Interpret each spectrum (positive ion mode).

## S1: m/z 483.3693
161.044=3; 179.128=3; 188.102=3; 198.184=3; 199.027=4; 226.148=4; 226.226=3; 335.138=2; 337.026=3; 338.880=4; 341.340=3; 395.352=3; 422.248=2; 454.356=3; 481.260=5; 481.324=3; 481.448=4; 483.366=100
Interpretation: Ion formula probably C26H52NaO6+. This ion alone may not settle the call. Elutes at 8.1 min.

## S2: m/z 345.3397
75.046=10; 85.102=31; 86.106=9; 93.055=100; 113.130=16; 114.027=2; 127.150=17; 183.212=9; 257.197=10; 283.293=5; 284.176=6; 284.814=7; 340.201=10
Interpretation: Peaks explained: 127.150 C9H19+, 93.055 C3H9O3+, 85.102 C6H13+. Ion formula probably C21H45O3+. Elutes at 8.2 min.

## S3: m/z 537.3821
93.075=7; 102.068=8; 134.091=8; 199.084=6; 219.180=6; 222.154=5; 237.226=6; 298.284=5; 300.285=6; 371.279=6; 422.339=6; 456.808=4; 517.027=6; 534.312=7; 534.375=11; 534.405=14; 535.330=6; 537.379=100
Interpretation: Ion formula probably C29H54NaO7+. This ion alone may not settle the call. Elutes at 8.3 min.

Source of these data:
Organism or sample type: Homo sapiens
MS platform: maXis
Method: C18 reverse phase, ESI positive, maXis
Clinical group: healthy
Material: facial skin swab
Extract: ethanol-water 1:1
Study: Shiseido skin samples
Accession: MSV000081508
